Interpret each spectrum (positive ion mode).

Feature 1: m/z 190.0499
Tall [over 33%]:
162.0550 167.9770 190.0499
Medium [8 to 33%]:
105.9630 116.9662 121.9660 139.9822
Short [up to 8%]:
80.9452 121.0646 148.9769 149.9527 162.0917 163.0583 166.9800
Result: Tentatively Kynurenic acid, O=C(O)c1cc(=O)c2ccccc2[nH]1 or a related isomer (C10H7NO3, [M+H]+). Eluted at 184 s.

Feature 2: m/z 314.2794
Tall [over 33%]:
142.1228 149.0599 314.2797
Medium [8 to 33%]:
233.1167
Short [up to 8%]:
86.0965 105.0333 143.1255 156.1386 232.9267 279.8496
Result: Low-mass fragments fit 142.1228 C8H16NO+. Tentative formulas, best first: C17H36N3O2+ (score 0.33, explains 61%). Eluted at 181 s.

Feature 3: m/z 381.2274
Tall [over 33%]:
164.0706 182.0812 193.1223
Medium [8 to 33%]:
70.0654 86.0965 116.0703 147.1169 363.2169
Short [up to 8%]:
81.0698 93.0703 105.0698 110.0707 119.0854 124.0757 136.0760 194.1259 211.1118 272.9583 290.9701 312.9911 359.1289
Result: Neutral losses: H2O to 363.2169. Low-mass fragments fit 147.1169 C11H15+, 116.0703 C5H10NO2+, 86.0965 C5H12N+, 70.0654 C4H8N+. Eluted at 190 s.

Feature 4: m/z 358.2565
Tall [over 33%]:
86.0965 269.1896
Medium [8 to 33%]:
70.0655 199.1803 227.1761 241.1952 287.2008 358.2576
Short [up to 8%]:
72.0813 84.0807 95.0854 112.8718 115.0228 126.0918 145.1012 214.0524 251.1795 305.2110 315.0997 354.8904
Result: Low-mass fragments fit 126.0918 C7H12NO+, 86.0965 C5H12N+, 84.0807 C5H10N+, 72.0813 C4H10N+, 70.0655 C4H8N+. Eluted at 189 s.

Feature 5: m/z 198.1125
Tall [over 33%]:
124.0758 [C7H10NO+ (loss of C3H6O2)] 198.1126 [C10H16NO3+ (precursor)]
Medium [8 to 33%]:
106.9920 110.0601 [C6H8NO+ (loss of C4H8O2)] 125.0026 138.0914 [C8H12NO+ (loss of C2H4O2)] 158.0030 166.0863 [C9H12NO2+ (loss of CH4O)] 176.0134
Short [up to 8%]:
97.0077 115.9639 125.0793 126.9552 144.9661 170.1179 174.9859
Result: Tentative composition C10H16NO3+. Eluted at 180 s.

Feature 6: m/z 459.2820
Tall [over 33%]:
86.0965 [C5H12N+]
Medium [8 to 33%]:
70.0655 [C4H8N+] 72.0810 [C4H10N+] 201.1237 [C9H17N2O3+] 229.1184 [C10H17N2O4+] 231.1702 [C11H23N2O3+]
Short [up to 8%]:
73.0286 81.8779 89.0598 [C4H9O2+] 117.0549 140.0681 159.0916 [C10H11N2+]
Result: Tentatively CCC(C)C(N)C(=O)NC(CC(C)C)C(=O)NC(CC(=O)O)C(=O)NC(C(=O)O)C(C)C or a related isomer (C21H38N4O7, [M+H]+). Class: Polypeptides. This scan alone may not settle the call. Eluted at 180 s.

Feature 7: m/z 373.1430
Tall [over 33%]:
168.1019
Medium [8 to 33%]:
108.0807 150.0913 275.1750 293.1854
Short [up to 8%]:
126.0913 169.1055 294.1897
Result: Neutral losses: SO3 to 293.1854. Tentative formulas, best first: C16H25N2O6S+ (score 0.56, explains 85%). The first would be C16H24N2O6S as [M+H]+. Under C16H25N2O6S+: main product ions: 293.1854 C16H25N2O3+, 275.1750 C16H23N2O2+, 168.1019 C9H14NO2+, 150.0913 C9H12NO+, 126.0913 C7H12NO+, 108.0807 C7H10N+. Eluted at 189 s.

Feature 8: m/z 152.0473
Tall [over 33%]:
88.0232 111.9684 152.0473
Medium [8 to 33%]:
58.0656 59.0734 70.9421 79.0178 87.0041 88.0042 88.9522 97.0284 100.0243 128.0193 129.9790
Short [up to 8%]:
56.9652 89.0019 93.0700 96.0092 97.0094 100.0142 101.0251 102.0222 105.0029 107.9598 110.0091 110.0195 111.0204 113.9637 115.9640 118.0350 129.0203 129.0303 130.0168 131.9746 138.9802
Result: Tentative composition C6H11KNO+. This ion alone may not settle the call. Much of the strong signal is not assigned to this ion. Eluted at 189 s.

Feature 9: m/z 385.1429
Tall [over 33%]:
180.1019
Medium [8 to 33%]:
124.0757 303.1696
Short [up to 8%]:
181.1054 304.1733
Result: Low-mass fragments fit 124.0757 C7H10NO+. Tentative formulas, best first: C17H25N2O6S+ (score 0.27, explains 84%). Eluted at 192 s.

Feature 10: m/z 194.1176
Tall [over 33%]:
135.0440 [C8H7O2+ (loss of C3H9N)] 194.1176 [C11H16NO2+ (precursor)]
Medium [8 to 33%]:
58.0656 [C3H8N+]
Short [up to 8%]:
107.0485 [C7H7O+ (loss of C4H9NO)] 109.9585 111.9682 129.9791 136.0477 170.9731 182.0648 183.0729 191.0701
Result: The ion is C11H16NO2+. This scan alone may not settle the call. Eluted at 187 s.
Possible structures for C11H16NO2 [M]+ (probability): (4-carboxyphenyl)methyl-trimethylazanium, C[N+](C)(C)Cc1ccc(C(=O)O)cc1 (0.30) | not listed (0.70)

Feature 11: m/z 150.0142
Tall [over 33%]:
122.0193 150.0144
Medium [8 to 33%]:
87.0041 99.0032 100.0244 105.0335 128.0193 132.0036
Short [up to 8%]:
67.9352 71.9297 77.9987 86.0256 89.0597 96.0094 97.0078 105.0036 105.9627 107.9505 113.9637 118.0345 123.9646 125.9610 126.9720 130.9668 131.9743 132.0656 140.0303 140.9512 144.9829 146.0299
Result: Neutral losses: H2O to 132.0036, CO to 122.0193. Eluted at 178 s.

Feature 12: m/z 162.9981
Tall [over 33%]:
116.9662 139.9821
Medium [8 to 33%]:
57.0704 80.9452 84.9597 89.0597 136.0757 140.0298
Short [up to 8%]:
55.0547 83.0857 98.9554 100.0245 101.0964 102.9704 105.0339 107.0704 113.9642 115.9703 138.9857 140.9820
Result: Likely inorganic or metal-containing ion. Eluted at 190 s.

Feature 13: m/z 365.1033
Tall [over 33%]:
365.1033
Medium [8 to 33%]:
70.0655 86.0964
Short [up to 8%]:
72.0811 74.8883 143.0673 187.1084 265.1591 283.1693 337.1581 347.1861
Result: Low-mass fragments fit 86.0964 C5H12N+, 72.0811 C4H10N+, 70.0655 C4H8N+. Eluted at 179 s.

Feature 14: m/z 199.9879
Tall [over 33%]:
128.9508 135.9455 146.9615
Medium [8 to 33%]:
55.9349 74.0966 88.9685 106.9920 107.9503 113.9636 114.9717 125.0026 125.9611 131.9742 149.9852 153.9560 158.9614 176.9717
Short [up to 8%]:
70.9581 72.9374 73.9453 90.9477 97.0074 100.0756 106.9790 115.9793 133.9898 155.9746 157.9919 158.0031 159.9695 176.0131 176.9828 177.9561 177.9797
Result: Likely inorganic or metal-containing ion. Eluted at 189 s.

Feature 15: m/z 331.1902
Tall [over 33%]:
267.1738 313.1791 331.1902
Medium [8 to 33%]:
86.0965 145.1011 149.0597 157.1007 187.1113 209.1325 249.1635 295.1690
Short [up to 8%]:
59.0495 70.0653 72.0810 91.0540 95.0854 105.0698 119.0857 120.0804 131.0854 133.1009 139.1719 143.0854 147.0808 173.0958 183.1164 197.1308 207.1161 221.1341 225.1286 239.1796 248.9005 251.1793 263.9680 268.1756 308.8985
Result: Neutral losses: H2O to 313.1791, 2 H2O to 295.1690, CH2O2 + H2O to 267.1738. Low-mass fragments fit 157.1007 C12H13+, 145.1011 C11H13+, 143.0854 C11H11+, 133.1009 C10H13+, 131.0854 C10H11+, 120.0804 C8H10N+, 119.0857 C9H11+, 105.0698 C8H9+, 95.0854 C7H11+, 91.0540 C7H7+, 86.0965 C5H12N+, 72.0810 C4H10N+, 70.0653 C4H8N+, 59.0495 C3H7O+. Eluted at 183 s.

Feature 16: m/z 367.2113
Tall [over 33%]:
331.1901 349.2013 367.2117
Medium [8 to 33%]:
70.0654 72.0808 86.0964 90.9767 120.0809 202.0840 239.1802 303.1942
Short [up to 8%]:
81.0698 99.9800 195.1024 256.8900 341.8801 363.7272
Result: Neutral losses: H2O to 349.2013, 2 H2O to 331.1901. Low-mass fragments fit 120.0809 C8H10N+, 86.0964 C5H12N+, 81.0698 C6H9+, 72.0808 C4H10N+, 70.0654 C4H8N+. Eluted at 191 s.

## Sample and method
Source: Mus musculus
MS platform: Q Exactive
Preparation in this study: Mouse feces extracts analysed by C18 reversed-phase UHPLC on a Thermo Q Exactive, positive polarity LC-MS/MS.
Sample metadata: medium: high-fat diet; material: feces; genotype: Fpr1 knockout
Data set: SEED - Fpr1
